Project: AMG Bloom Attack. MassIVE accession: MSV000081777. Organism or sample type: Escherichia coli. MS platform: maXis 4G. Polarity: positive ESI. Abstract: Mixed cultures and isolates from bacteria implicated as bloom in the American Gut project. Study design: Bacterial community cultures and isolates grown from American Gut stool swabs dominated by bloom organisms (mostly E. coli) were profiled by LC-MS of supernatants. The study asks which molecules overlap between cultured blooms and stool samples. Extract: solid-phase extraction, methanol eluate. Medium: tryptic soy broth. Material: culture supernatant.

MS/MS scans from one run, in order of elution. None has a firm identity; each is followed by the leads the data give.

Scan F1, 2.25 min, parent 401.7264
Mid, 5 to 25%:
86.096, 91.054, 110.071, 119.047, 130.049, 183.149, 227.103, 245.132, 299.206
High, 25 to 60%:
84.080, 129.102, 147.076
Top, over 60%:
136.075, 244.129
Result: Low-mass fragments fit 91.054 C7H7+, 86.096 C5H12N+, 84.080 C5H10N+. Commonly read as 84.080 (lysine or pipecolate immonium), though other structures fit.

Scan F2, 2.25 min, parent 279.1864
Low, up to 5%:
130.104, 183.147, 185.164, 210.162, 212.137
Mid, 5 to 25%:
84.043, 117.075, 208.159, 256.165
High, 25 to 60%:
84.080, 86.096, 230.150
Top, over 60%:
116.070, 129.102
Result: Low-mass fragments fit 116.070 C5H10NO2+, 86.096 C5H12N+, 84.080 C5H10N+. Commonly read as 86.096 (leucine or isoleucine immonium), 84.080 (lysine or pipecolate immonium), though other structures fit.

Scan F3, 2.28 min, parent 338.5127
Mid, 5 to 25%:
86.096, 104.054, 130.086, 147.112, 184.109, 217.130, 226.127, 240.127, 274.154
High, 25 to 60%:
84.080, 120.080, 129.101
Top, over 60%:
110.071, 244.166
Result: Low-mass fragments fit 86.096 C5H12N+, 84.080 C5H10N+. Commonly read as 86.096 (leucine or isoleucine immonium), 84.080 (lysine or pipecolate immonium), though other structures fit.

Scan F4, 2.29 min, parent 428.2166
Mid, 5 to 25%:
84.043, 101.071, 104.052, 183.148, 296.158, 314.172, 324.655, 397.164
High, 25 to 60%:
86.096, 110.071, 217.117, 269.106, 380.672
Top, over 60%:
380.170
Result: Low-mass fragments fit 101.071 C4H9N2O+, 86.096 C5H12N+. Commonly read as 86.096 (leucine or isoleucine immonium), though other structures fit.

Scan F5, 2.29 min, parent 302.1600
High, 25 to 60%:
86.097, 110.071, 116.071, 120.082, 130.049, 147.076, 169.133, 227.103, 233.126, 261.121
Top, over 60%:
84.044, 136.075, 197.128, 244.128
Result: Low-mass fragments fit 116.071 C5H10NO2+, 86.097 C5H12N+. Commonly read as 86.097 (leucine or isoleucine immonium), though other structures fit.

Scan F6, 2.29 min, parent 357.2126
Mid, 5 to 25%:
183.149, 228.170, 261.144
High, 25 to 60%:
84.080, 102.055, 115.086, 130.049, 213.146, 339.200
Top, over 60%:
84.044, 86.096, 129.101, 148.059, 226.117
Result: Likely formula C16H28N4O5 ([M+H]+, ion C16H29N4O5+).
Assigned peaks: 84.044 C4H6NO+ | 84.080 C5H10N+ | 86.096 C5H12N+ | 102.055 C4H8NO2+ | 115.086 C5H11N2O+ | 129.101 C6H13N2O+ | 130.049 C5H8NO3+ | 148.059 C5H10NO4+ | 183.149 C10H19N2O+ | 226.117 C10H16N3O3+ | 228.170 C11H22N3O2+ | 261.144 C11H21N2O5+ loss of C5H8N2 | 339.200 C16H27N4O4+ loss of H2O

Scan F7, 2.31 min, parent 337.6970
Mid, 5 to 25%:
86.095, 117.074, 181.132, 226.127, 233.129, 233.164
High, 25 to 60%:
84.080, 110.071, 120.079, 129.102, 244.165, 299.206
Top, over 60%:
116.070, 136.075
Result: Low-mass fragments fit 116.070 C5H10NO2+, 86.095 C5H12N+, 84.080 C5H10N+. Commonly read as 86.095 (leucine or isoleucine immonium), 84.080 (lysine or pipecolate immonium), though other structures fit.

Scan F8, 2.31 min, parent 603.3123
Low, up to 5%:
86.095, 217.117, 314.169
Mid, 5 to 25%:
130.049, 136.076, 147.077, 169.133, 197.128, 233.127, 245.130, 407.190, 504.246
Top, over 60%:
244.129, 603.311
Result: [M+H]+ of C29H42N6O8; probably CC(C)C(N)C(=O)N1CCCC1C(=O)NC(Cc1ccc(O)cc1)C(=O)N1CCCC1C(=O)NC(CCC(N)=O)C(=O)O or a near isomer. Class: Polypeptides.
Assigned peaks: 86.095 C5H12N+ | 130.049 C5H8NO3+ | 136.076 C8H10NO+ | 147.077 C5H11N2O3+ | 169.133 C9H17N2O+ | 197.128 C10H17N2O2+ | 233.127 C13H17N2O2+ | 244.129 C10H18N3O4+ | 504.246 C24H34N5O7+ loss of C5H9NO | 603.311 C29H43N6O8+ (precursor)
Structure candidates for C29H42N6O8 [M+H]+, most likely first: CC(C)C(N)C(=O)N1CCCC1C(=O)NC(Cc1ccc(O)cc1)C(=O)N1CCCC1C(=O)NC(CCC(N)=O)C(=O)O, p=0.75 | something else, p=0.25

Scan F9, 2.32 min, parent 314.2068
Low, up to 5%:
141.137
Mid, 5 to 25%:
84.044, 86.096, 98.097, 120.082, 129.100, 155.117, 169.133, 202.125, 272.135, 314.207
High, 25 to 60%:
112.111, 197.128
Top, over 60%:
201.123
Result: Ion formula C15H28N3O4+; adduct and structure open. Class: Carboxylic acids and derivatives. A better scan would help confirm this.
Assigned peaks: 84.044 C4H6NO+ | 86.096 C5H12N+ | 98.097 C6H12N+ | 112.111 C7H14N+ | 120.082 C8H10N+ | 129.100 C6H13N2O+ | 141.137 C8H17N2+ | 155.117 C8H15N2O+ | 169.133 C9H17N2O+ | 197.128 C10H17N2O2+ | 201.123 C9H17N2O3+ | 314.207 C15H28N3O4+ (precursor)

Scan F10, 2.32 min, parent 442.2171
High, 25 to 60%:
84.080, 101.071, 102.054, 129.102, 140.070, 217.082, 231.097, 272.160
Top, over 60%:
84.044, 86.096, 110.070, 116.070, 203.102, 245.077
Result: Low-mass fragments fit 116.070 C5H10NO2+, 102.054 C4H8NO2+, 101.071 C4H9N2O+, 86.096 C5H12N+, 84.080 C5H10N+, 84.044 C4H6NO+. Commonly read as 86.096 (leucine or isoleucine immonium), 84.080 (lysine or pipecolate immonium), 84.044 (glutamate or glutamine fragment), though other structures fit.

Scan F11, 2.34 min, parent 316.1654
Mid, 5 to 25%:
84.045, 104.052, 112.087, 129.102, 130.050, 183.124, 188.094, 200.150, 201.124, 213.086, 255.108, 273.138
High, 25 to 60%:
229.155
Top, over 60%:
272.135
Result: Ion formula probably C17H22N3O3+. Another ion of the same compound would help confirm this.

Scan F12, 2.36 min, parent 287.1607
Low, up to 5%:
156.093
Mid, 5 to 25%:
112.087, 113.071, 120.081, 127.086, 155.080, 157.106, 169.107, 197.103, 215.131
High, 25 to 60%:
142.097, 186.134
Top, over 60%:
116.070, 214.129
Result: Candidate ion formulas, none certain: C13H23N2O5+ 0.29. Low-mass fragments fit 120.081 C8H10N+, 116.070 C5H10NO2+, 113.071 C5H9N2O+. Commonly read as 120.081 (phenylalanine immonium), though other structures fit.

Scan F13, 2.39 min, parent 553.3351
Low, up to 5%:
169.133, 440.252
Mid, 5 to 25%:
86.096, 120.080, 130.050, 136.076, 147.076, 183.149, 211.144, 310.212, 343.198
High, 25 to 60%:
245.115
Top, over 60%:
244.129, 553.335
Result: Tentatively CC(C)CC(N)C(=O)N1CCCC1C(=O)NC(C(=O)N1CCCC1C(=O)NC(CCC(N)=O)C(=O)O)C(C)C or a related isomer (C26H44N6O7, [M+H]+).
Assigned peaks: 86.096 C5H12N+ | 120.080 C8H10N+ | 130.050 C5H8NO3+ | 136.076 C8H10NO+ | 147.076 C5H11N2O3+ | 169.133 C9H17N2O+ | 183.149 C10H19N2O+ | 211.144 C11H19N2O2+ | 244.129 C10H18N3O4+ | 310.212 C16H28N3O3+ | 553.335 C26H45N6O7+ (precursor)
Structure candidates for C26H44N6O7 [M+H]+, most likely first: CC(C)CC(N)C(=O)N1CCCC1C(=O)NC(C(=O)N1CCCC1C(=O)NC(CCC(N)=O)C(=O)O)C(C)C, p=0.58 | CCC(C)C(N)C(=O)N1CCCC1C(=O)NC(C(=O)N1CCCC1C(=O)NC(CCC(N)=O)C(=O)O)C(C)C (in silico), p=0.05 | something else, p=0.37

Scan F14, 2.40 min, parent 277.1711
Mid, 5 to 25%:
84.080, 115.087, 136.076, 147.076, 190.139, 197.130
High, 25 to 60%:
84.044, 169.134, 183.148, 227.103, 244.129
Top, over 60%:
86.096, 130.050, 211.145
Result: Low-mass fragments fit 115.087 C5H11N2O+, 86.096 C5H12N+, 84.080 C5H10N+. Commonly read as 86.096 (leucine or isoleucine immonium), though other structures fit.

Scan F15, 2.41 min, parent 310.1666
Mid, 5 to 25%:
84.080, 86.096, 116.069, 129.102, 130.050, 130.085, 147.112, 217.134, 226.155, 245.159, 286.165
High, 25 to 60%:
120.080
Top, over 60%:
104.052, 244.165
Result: Ion formula probably C16H24NO5+. Possibly formed in the source.

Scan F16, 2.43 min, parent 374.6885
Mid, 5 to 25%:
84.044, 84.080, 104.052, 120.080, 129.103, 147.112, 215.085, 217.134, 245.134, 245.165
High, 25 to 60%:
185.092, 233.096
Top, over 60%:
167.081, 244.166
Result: Low-mass fragments fit 84.080 C5H10N+.

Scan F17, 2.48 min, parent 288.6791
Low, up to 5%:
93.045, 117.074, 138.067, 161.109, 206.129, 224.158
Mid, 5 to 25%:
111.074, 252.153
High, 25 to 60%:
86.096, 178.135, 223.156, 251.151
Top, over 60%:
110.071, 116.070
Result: Low-mass fragments fit 86.096 C5H12N+. Commonly read as 86.096 (leucine or isoleucine immonium), though other structures fit.

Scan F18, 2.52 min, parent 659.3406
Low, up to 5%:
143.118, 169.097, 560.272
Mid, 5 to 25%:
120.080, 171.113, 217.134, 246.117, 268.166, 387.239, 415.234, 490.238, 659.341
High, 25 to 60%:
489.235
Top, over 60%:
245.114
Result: [M+H]+ of C32H46N6O9; probably CC(NC(=O)C(N)C(C)C)C(=O)N1CCCC1C(=O)NC(Cc1ccccc1)C(=O)N1CCCC1C(=O)NC(CCC(=O)O)C(=O)O or a near isomer. Class: Carboxylic acids and derivatives.
Assigned peaks: 120.080 C8H10N+ | 169.097 C8H13N2O2+ | 171.113 C8H15N2O2+ | 217.134 C13H17N2O+ | 268.166 C13H22N3O3+ | 560.272 C27H38N5O8+ loss of C5H9NO | 659.341 C32H47N6O9+ (precursor)
Structure candidates for C32H46N6O9 [M+H]+, most likely first: CC(NC(=O)C(N)C(C)C)C(=O)N1CCCC1C(=O)NC(Cc1ccccc1)C(=O)N1CCCC1C(=O)NC(CCC(=O)O)C(=O)O, p=0.79 | something else, p=0.21

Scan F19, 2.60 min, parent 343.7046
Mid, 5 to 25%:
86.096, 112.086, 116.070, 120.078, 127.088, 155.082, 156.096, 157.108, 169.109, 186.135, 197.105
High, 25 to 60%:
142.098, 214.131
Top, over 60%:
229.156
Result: Low-mass fragments fit 127.088 C6H11N2O+, 116.070 C5H10NO2+, 86.096 C5H12N+. Commonly read as 86.096 (leucine or isoleucine immonium), though other structures fit.

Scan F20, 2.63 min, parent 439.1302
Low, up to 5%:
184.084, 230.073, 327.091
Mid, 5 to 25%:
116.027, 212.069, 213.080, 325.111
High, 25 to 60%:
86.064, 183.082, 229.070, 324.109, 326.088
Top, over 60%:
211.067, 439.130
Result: Candidate ion formulas, none certain: C21H24N2NaO5S+ 0.24.

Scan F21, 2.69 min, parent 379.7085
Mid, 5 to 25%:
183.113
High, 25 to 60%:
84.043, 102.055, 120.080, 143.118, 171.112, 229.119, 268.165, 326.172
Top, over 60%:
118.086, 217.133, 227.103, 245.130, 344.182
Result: Low-mass fragments fit 118.086 C5H12NO2+, 102.055 C4H8NO2+.

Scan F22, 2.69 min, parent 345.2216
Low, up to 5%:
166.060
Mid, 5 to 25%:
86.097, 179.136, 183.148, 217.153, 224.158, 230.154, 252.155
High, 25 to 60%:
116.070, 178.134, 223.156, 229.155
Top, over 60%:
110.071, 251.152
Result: Probably not a sample metabolite as such: magnesium adduct ion, MgC13H34N2O5Na+.

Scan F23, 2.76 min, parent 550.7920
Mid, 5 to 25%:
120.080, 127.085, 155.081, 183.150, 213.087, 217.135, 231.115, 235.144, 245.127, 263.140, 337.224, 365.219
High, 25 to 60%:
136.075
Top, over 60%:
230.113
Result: Unknown.

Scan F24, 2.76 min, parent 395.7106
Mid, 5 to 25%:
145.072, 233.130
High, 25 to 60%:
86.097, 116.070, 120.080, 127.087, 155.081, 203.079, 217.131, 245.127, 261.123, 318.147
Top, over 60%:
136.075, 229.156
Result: Low-mass fragments fit 116.070 C5H10NO2+, 86.097 C5H12N+. Commonly read as 86.097 (leucine or isoleucine immonium), though other structures fit.

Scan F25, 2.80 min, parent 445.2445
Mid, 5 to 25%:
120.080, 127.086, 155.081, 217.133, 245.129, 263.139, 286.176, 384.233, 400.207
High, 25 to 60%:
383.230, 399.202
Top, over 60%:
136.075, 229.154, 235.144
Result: Candidate ion formulas, none certain: C23H33N4O5+ 0.11. Neutral losses: C2H6O to 399.202.

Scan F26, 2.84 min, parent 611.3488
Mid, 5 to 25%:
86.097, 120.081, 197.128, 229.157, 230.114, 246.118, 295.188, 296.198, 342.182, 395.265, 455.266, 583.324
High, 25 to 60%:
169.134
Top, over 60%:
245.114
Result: Low-mass fragments fit 120.081 C8H10N+, 86.097 C5H12N+. Commonly read as 86.097 (leucine or isoleucine immonium), though other structures fit.

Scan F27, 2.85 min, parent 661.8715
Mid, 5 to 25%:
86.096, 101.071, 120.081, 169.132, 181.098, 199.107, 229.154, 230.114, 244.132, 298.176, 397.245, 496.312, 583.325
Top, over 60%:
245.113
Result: Low-mass fragments fit 101.071 C4H9N2O+, 86.096 C5H12N+. Commonly read as 86.096 (leucine or isoleucine immonium), though other structures fit.

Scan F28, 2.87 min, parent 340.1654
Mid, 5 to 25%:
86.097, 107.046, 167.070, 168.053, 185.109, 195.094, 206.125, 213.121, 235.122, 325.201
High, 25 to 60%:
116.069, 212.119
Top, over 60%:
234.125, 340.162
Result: Likely formula C19H21N3O3 ([M+H]+, ion C19H22N3O3+). A better scan would help confirm this.
Assigned peaks: 86.097 C5H12N+ | 107.046 C2H7N2O3+ | 116.069 C5H10NO2+ | 167.070 C9H11O3+ | 212.119 C13H14N3+ | 235.122 C16H15N2+ | 340.162 C19H22N3O3+ (precursor)

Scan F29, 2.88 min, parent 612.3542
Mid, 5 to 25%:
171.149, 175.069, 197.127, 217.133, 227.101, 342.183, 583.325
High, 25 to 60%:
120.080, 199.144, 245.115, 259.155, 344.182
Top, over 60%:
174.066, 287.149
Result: No confident match or formula.
